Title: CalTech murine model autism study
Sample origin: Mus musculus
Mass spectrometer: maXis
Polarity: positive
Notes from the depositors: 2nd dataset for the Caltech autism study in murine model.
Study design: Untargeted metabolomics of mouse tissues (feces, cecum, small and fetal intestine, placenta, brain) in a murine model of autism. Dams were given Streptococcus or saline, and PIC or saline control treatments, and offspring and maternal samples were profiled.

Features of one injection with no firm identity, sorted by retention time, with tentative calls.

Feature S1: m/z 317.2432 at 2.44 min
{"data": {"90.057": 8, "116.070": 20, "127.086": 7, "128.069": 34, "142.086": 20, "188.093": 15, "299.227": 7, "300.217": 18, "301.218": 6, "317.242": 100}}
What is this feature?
Likely formula C16H32N2O4 ([M+H]+, ion C16H33N2O4+). This scan alone may not settle the call. Confidence 0.78.
Assigned peaks: 317.242 C16H33N2O4+ (precursor); 300.217 C16H30NO4+; 142.086 C7H12NO2+; 128.069 C6H10NO2+; 127.086 C6H11N2O+; 116.070 C5H10NO2+

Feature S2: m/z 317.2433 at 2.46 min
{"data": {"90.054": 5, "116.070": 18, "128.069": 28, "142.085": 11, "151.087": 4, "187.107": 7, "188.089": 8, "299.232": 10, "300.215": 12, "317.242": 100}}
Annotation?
Likely formula C16H32N2O4 ([M+H]+, ion C16H33N2O4+). This scan alone may not settle the call. Confidence 0.78.
Assigned peaks: 317.242 C16H33N2O4+ (precursor); 300.215 C16H30NO4+; 299.232 C16H31N2O3+; 187.107 C8H15N2O3+; 151.087 C8H11N2O+; 128.069 C6H10NO2+; 116.070 C5H10NO2+; 90.054 C3H8NO2+

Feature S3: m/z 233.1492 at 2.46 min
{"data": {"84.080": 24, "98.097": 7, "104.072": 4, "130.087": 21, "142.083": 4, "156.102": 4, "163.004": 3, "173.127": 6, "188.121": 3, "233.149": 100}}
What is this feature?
Likely formula C10H20N2O4 ([M+H]+, ion C10H21N2O4+).

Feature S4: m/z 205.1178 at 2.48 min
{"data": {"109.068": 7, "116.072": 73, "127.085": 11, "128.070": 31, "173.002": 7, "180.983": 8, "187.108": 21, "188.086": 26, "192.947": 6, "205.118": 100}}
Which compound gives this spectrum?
Likely formula C8H16N2O4 ([M+H]+, ion C8H17N2O4+). This scan alone may not settle the call. Confidence 0.74.
Assigned peaks: 205.118 C8H17N2O4+ (precursor); 187.108 C8H15N2O3+; 128.070 C6H10NO2+; 116.072 C5H10NO2+

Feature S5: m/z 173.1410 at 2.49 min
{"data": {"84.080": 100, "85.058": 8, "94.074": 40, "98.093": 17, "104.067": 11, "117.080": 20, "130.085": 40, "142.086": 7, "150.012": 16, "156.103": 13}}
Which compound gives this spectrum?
Small ions: 84.080 C5H10N+. Possible markers: 84.080 (lysine or pipecolate immonium). No formula scored well. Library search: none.

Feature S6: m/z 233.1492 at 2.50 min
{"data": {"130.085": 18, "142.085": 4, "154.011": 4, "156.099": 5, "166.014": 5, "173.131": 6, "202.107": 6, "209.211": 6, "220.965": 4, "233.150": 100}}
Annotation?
Likely formula C10H20N2O4 ([M+H]+, ion C10H21N2O4+).

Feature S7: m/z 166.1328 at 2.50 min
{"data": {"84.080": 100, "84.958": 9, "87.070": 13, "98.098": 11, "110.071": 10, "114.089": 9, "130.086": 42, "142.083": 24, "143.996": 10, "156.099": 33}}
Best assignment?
Ion formula probably C9H16N3+. Some main peaks are unassigned, so the spectrum may be mixed.

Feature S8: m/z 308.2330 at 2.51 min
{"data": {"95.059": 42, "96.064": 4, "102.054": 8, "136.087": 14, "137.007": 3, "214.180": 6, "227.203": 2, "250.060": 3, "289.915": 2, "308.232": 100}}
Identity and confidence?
Ion formula probably C17H30N3O2+. Confidence 0.61.
Assigned peaks: 308.232 C17H30N3O2+ (precursor); 214.180 C12H24NO2+; 136.087 C7H10N3+; 102.054 C4H8NO2+; 95.059 C5H7N2+

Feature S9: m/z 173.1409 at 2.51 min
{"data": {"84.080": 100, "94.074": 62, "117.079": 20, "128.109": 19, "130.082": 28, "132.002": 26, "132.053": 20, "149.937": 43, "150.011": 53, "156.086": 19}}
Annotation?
Precursor loses C4H8 to 117.079. No formula scored well. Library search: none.

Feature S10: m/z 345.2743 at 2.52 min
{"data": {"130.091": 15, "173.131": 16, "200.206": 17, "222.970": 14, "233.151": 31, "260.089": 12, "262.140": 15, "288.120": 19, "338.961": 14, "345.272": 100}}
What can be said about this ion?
Composition C18H37N2O4+; not identified further. This scan alone may not settle the call.

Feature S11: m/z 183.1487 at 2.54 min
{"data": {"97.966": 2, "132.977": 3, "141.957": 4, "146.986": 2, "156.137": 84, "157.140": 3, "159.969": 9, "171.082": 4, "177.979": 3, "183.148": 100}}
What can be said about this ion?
Likely formula C10H18N2O ([M+H]+, ion C10H19N2O+). This scan alone may not settle the call. Confidence 0.91.
Assigned peaks: 183.148 C10H19N2O+ (precursor); 156.137 C9H18NO+

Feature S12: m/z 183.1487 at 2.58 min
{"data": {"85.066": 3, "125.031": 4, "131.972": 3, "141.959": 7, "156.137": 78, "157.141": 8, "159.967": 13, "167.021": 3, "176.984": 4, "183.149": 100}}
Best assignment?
Likely formula C10H18N2O ([M+H]+, ion C10H19N2O+). This scan alone may not settle the call. Confidence 0.86.
Assigned peaks: 183.149 C10H19N2O+ (precursor); 156.137 C9H18NO+; 85.066 C5H9O+

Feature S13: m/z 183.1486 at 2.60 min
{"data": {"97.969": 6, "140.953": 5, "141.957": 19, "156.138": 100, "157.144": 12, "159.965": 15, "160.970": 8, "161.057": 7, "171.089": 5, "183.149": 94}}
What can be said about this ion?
Ion formula probably C10H19N2O+. Confidence 0.57.
Assigned peaks: 183.149 C10H19N2O+ (precursor); 156.138 C9H18NO+

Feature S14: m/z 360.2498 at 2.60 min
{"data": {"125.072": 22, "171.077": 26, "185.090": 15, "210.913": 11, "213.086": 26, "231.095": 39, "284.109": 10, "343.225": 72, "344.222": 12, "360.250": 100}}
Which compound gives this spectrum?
Composition C17H34N3O5+; not identified further. Likely class: Carboxylic acids and derivatives. This scan alone may not settle the call. Confidence 0.91.
Assigned peaks: 360.250 C17H34N3O5+ (precursor); 343.225 C17H31N2O5+; 185.090 C8H13N2O3+; 171.077 C7H11N2O3+; 125.072 C6H9N2O+

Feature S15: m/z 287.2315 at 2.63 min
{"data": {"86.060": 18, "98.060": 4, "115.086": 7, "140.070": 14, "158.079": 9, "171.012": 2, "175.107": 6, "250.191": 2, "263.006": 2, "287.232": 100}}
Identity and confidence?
Likely formula C15H30N2O3 ([M+H]+, ion C15H31N2O3+). This scan alone may not settle the call. Confidence 0.74.
Assigned peaks: 287.232 C15H31N2O3+ (precursor); 175.107 C7H15N2O3+; 140.070 C7H10NO2+; 115.086 C5H11N2O+; 98.060 C5H8NO+; 86.060 C4H8NO+
